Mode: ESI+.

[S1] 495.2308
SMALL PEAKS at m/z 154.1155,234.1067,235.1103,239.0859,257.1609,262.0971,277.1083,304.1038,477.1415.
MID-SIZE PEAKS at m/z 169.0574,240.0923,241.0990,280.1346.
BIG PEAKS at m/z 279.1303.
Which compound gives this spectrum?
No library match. Candidate ion formulas, none certain: C28H35N2O4S+ (89% of fragment height). It comes off at 169 s.

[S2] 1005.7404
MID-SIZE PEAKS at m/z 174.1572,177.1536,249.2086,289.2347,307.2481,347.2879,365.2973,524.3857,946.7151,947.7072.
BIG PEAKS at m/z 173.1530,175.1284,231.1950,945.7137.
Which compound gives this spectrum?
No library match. Formula: undetermined. Neutral losses: C2H4O2 to 945.7137. It comes off at 481 s.

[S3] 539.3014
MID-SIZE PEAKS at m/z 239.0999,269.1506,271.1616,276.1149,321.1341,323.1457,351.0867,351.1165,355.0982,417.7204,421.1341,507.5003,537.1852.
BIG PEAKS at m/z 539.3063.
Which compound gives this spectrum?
The ion is C23H48NaO12+. This ion alone may not settle the call. It comes off at 184 s.

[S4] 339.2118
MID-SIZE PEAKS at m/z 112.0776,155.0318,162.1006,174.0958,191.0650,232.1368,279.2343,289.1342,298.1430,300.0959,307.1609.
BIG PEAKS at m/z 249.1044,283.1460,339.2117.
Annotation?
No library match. Formula: undetermined. Fragments with one fitting formula: 112.0776 C6H10NO+. It comes off at 377 s.

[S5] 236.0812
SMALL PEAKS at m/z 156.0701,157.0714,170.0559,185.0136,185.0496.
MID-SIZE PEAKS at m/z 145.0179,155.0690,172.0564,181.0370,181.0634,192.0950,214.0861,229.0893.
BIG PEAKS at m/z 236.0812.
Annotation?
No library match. Formula: undetermined. Neutral losses: C3H9NO2 to 145.0179. It comes off at 246 s.

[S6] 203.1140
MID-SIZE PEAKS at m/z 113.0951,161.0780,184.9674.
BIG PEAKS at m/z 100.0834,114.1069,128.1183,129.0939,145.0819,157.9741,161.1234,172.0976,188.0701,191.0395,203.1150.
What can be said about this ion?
The ion is C7H15N4O3+. This scan alone may not settle the call. It comes off at 88 s.

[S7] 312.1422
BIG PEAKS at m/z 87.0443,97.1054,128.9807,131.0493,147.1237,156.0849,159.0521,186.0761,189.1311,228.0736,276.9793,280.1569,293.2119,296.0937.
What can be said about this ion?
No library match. Formula: undetermined. Fragments with one fitting formula: 147.1237 C5H15N4O+, 87.0443 C4H7O2+. It comes off at 155 s.

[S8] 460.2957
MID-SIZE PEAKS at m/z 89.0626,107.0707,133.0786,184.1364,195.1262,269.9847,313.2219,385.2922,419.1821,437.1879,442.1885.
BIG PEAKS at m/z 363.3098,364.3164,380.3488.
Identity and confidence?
The ion is C20H46NO8S+. This scan alone may not settle the call. It comes off at 363 s.

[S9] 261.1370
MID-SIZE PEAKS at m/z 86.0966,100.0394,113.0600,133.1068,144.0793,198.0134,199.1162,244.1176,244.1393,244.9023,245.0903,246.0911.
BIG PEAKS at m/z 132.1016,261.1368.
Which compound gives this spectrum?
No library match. Formula: undetermined. Fragments with one fitting formula: 86.0966 C5H12N+. It comes off at 97 s.

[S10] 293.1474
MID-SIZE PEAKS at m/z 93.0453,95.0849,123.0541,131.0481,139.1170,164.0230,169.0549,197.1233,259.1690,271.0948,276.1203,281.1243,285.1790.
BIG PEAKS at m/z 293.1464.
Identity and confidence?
The ion is C13H22N2NaO4+. This ion alone may not settle the call. It comes off at 185 s.

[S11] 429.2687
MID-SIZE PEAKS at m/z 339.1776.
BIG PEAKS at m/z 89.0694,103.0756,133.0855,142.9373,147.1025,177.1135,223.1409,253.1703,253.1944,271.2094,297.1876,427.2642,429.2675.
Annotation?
Best ion formula, uncertain: C19H41O10+. This scan alone may not settle the call. Some main peaks are unassigned, so the spectrum may be mixed. It comes off at 239 s.

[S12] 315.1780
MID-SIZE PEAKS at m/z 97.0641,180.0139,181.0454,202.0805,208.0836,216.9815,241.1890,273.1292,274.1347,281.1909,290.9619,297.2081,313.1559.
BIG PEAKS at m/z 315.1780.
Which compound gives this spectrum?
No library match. Formula: undetermined. Neutral losses: H2S to 281.1909, C3H6 to 273.1292. It comes off at 198 s.

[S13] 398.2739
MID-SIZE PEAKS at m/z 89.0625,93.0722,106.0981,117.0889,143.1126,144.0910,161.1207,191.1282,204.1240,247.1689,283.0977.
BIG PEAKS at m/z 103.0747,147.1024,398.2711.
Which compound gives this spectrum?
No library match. Formula: undetermined. Fragments with one fitting formula: 106.0981 C3H12N3O+. It comes off at 231 s.

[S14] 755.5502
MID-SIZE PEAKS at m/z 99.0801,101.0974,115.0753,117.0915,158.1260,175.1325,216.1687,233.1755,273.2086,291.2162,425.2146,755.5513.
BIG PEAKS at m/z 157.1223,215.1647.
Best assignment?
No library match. Candidate ion formulas, none certain: C46H75O8+ (88% of fragment height). It comes off at 406 s.

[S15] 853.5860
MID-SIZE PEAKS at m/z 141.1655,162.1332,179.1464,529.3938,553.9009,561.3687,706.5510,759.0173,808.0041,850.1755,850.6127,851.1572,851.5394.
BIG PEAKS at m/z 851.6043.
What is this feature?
Best ion formula, uncertain: C42H86NaO15+. This ion alone may not settle the call. Some main peaks are unassigned, so the spectrum may be mixed. It comes off at 505 s.

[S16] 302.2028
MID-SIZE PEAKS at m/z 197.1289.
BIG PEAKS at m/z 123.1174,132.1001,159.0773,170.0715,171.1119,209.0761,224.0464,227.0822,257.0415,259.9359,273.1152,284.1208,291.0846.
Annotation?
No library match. Formula: undetermined. Fragments with one fitting formula: 123.1174 C9H15+. It comes off at 158 s.

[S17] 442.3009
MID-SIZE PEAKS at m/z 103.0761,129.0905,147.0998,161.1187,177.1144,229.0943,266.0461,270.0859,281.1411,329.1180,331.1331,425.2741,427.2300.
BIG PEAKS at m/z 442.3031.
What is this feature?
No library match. Formula: undetermined. Neutral losses: NH3 to 425.2741. It comes off at 216 s.

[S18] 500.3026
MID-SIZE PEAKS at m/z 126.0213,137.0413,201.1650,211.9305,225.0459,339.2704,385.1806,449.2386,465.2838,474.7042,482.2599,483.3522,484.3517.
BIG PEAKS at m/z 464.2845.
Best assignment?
Peaks explained: 464.2845 C26H42NO4S+, 126.0213 C2H8NO3S+. Tentatively Taurodeoxycholic acid, CC(CCC(=O)NCCS(=O)(=O)O)C1CCC2C3CCC4CC(O)CCC4(C)C3CC(O)C12C or a related isomer (C26H45NO6S, [M+H]+). Likely class: Steroids and steroid derivatives. It comes off at 262 s.
Chance of each structure for C26H45NO6S [M+H]+: Taurodeoxycholic acid, CC(CCC(=O)NCCS(=O)(=O)O)C1CCC2C3CCC4CC(O)CCC4(C)C3CC(O)C12C (0.19) | CC(CCC(=O)NCCS(=O)(=O)O)C1CCC2C3C(O)CC4C(O)CCCC4(C)C3CCC12C (0.05) | Taurochenodeoxycholic acid, CC(CCC(=O)NCCS(=O)(=O)O)C1CCC2C3C(O)CC4CC(O)CCC4(C)C3CCC12C (0.04) | CC(CCC(=O)NCCS(=O)(=O)O)C1CCC2C1C(C)CC1C2C(O)CC2CC(O)CCC21C (0.03) | none of these (0.69)

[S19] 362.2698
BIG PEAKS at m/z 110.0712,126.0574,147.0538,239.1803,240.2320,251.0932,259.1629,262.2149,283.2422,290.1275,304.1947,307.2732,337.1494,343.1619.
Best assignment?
Peaks explained: 283.2422 C21H31+, 262.2149 C17H28NO+, 240.2320 C15H30NO+. Best ion formula, uncertain: C22H36NO3+. Some main peaks are unassigned, so the spectrum may be mixed. It comes off at 280 s.

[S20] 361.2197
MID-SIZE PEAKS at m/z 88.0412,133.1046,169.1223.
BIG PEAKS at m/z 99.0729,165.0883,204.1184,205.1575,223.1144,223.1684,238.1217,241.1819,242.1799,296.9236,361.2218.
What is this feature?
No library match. Formula: undetermined. Fragments with one fitting formula: 88.0412 C3H6NO2+. It comes off at 216 s.

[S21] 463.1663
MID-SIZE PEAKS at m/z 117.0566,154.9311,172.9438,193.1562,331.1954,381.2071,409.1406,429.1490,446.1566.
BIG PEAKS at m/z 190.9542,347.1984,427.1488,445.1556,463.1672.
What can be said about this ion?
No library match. Formula: undetermined. Neutral losses: H2O to 445.1556, 2 H2O to 427.1488. It comes off at 252 s.

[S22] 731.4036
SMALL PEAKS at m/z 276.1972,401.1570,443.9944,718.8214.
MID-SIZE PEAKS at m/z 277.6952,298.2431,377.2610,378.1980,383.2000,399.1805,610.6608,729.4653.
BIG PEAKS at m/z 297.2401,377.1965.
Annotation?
The ion is C32H68NaO12S2+. This scan alone may not settle the call. It comes off at 355 s.
Chance of each structure for C16H34O6S [2M+Na]+: 2-(2-dodecoxyethoxy)ethyl hydrogen sulfate, CCCCCCCCCCCCOCCOCCOS(=O)(=O)O (0.30) | none of these (0.70)

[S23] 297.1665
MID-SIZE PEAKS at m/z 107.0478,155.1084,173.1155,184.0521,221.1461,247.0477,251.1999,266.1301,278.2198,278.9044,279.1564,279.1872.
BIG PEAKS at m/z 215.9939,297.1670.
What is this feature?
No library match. Formula: undetermined. Neutral losses: H2O to 279.1564. Fragments with one fitting formula: 155.1084 C9H15O2+. It comes off at 259 s.

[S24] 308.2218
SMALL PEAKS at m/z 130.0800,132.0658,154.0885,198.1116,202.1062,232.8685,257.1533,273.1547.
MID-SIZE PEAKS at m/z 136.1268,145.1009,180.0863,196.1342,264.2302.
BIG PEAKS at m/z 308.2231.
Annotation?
Peaks explained: 196.1342 C11H18NO2+, 145.1009 C11H13+. Best ion formula, uncertain: C18H30NO3+. It comes off at 281 s.

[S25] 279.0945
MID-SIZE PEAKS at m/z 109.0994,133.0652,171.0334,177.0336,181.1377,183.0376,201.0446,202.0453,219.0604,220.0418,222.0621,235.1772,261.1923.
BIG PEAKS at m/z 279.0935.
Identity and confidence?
Best ion formula, uncertain: C18H16OP+. It comes off at 270 s.

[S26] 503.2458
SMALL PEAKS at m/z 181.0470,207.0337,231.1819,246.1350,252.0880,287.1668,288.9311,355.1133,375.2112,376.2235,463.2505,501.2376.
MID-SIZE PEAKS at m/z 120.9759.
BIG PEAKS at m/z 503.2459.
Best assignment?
The ion is C22H40NaO11+. This ion alone may not settle the call. It comes off at 217 s.

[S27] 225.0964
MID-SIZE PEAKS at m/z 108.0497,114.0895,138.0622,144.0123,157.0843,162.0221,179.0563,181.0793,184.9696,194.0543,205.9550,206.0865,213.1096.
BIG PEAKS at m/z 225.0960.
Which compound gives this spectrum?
The ion is C7H14N4NaO3+. This ion alone may not settle the call. It comes off at 91 s.

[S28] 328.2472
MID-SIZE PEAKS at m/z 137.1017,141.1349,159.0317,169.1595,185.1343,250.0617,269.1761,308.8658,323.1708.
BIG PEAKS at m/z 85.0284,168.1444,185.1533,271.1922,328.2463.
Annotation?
Peaks explained: 271.1922 C15H27O4+, 269.1761 C15H25O4+, 185.1533 C11H21O2+, 169.1595 C11H21O+, 85.0284 C4H5O2+. Best ion formula, uncertain: C18H34NO4+. It comes off at 270 s.

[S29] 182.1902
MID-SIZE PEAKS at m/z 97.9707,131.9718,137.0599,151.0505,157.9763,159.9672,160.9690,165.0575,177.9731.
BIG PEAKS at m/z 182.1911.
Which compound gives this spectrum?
Best ion formula, uncertain: C12H24N+. This scan alone may not settle the call. It comes off at 171 s.

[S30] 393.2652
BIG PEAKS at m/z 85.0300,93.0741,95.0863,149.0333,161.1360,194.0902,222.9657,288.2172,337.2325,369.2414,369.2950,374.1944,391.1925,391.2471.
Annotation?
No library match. Formula: undetermined. Fragments with one fitting formula: 95.0863 C7H11+, 85.0300 C4H5O2+. It comes off at 335 s.

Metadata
Species: Homo sapiens
Acquired on: maXis
Preparation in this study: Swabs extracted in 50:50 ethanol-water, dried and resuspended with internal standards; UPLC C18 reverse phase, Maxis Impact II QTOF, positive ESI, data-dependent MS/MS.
Run details: time: Week 7; clinical group: healthy; material: skin swab, armpit; method: reverse phase C18, positive ESI, Maxis Impact II
Study: Lululemon clothes study
Tags: clothes, beauty
